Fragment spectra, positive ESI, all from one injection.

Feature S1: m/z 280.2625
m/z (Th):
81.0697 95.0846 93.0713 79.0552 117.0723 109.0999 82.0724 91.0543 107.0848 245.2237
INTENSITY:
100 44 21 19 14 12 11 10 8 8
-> The ion is C18H34NO+. This scan alone may not settle the call. It comes off at 206 s.
Assigned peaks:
- 107.0848 C8H11+
- 95.0846 C7H11+
- 91.0543 C7H7+
- 81.0697 C6H9+
- 79.0552 C6H7+

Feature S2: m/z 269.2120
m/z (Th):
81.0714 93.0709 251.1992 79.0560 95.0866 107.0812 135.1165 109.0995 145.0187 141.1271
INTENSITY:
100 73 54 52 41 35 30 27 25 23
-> By mass alone: 135.1165 C10H15+, 93.0709 C7H9+. No confident formula. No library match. It comes off at 208 s.

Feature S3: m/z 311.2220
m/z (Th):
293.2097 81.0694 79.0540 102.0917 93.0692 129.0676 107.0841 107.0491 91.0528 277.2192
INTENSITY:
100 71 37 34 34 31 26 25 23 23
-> Ion C18H31O4+, likely [M+H]+ of C18H30O4; structure open. It comes off at 226 s.

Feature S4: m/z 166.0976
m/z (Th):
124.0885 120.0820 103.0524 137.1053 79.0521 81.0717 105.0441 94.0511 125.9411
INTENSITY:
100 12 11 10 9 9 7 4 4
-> Ion C8H12N3O+, likely [M+H]+ of C8H11N3O; structure open. It comes off at 242 s.

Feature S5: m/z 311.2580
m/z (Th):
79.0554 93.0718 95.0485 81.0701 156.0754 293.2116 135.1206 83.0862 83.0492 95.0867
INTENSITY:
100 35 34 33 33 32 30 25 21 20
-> The ion is C19H35O3+. It comes off at 245 s.

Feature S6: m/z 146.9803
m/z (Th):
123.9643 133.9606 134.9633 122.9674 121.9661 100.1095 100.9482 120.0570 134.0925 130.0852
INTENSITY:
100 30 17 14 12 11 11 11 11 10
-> Reads as inorganic or metal-containing ion. It comes off at 261 s.

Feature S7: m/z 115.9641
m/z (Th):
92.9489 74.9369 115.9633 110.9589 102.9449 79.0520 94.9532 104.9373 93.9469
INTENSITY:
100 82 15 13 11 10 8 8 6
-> Reads as inorganic or metal-containing ion. It comes off at 276 s.

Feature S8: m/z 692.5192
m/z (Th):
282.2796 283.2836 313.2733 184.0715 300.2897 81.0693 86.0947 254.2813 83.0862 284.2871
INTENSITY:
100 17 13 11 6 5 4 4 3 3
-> Tentatively LNAPE 16:0/N-16:0, CCCCCCCCCCCCCCCC(=O)NCCOP(=O)(O)OCC(O)COC(=O)CCCCCCCCCCCCCCC or a related isomer (C37H74NO8P, [M+H]+). Likely class: Glycerophospholipids. It comes off at 284 s.
Assigned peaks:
- 313.2733 C19H37O3+
- 300.2897 C18H38NO2+
- 282.2796 C18H36NO+
- 81.0693 C6H9+
Chance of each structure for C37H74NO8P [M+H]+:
- LNAPE 16:0/N-16:0, CCCCCCCCCCCCCCCC(=O)NCCOP(=O)(O)OCC(O)COC(=O)CCCCCCCCCCCCCCC, p=0.54
- something else, p=0.46

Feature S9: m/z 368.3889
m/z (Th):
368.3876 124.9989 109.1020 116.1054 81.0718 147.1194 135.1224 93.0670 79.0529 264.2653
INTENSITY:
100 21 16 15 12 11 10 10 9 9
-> Tentative composition C24H50NO+. It comes off at 293 s.

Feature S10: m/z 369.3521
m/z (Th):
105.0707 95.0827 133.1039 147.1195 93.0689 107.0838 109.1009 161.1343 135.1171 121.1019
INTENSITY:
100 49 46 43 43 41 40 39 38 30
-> By mass alone: 135.1171 C10H15+, 121.1019 C9H13+, 109.1009 C8H13+, 105.0707 C8H9+. No confident formula. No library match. It comes off at 300 s.

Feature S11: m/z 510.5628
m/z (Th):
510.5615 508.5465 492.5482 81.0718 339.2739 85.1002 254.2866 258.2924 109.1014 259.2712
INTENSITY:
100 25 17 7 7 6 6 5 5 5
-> Tentative composition C34H72NO+. This scan alone may not settle the call. It comes off at 334 s.

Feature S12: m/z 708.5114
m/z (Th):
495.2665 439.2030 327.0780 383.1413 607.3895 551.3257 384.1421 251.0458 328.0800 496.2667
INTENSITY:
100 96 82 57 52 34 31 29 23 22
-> No confident formula. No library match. It comes off at 352 s.

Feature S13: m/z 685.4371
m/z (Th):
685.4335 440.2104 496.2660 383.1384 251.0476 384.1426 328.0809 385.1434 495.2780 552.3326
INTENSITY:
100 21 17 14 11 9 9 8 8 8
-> The ion is C42H63NaO4P+. This ion alone may not settle the call. It comes off at 357 s.

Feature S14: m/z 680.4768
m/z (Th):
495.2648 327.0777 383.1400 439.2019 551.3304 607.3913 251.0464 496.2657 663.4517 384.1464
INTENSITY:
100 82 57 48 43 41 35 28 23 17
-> [M+NH4]+ of C42H63O4P; best candidate, uncertain: Tris(2,4-di-tert-butylphenyl)phosphate, CC(C)(C)c1ccc(OP(=O)(Oc2ccc(C(C)(C)C)cc2C(C)(C)C)Oc2ccc(C(C)(C)C)cc2C(C)(C)C)c(C(C)(C)C)c1. Likely class: Organic phosphoric acids and derivatives. It comes off at 358 s.
Assigned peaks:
- 663.4517 C42H64O4P+
- 607.3913 C38H56O4P+
- 551.3304 C34H48O4P+
- 495.2648 C30H40O4P+
- 439.2019 C26H32O4P+
- 383.1400 C22H24O4P+
- 327.0777 C18H16O4P+
- 251.0464 C12H12O4P+
Chance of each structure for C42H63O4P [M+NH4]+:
- Tris(2,4-di-tert-butylphenyl)phosphate, CC(C)(C)c1ccc(OP(=O)(Oc2ccc(C(C)(C)C)cc2C(C)(C)C)Oc2ccc(C(C)(C)C)cc2C(C)(C)C)c(C(C)(C)C)c1, p=0.63
- something else, p=0.37

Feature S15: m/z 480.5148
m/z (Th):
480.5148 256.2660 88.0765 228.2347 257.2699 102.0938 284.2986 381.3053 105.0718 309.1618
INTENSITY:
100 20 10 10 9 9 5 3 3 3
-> Ion C32H66NO+, likely [M+H]+ of C32H65NO; structure open. It comes off at 361 s.

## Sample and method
Organism or sample type: Mus musculus
Instrument: maXis
Health: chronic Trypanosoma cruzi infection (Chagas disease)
Material: heart tissue
Title: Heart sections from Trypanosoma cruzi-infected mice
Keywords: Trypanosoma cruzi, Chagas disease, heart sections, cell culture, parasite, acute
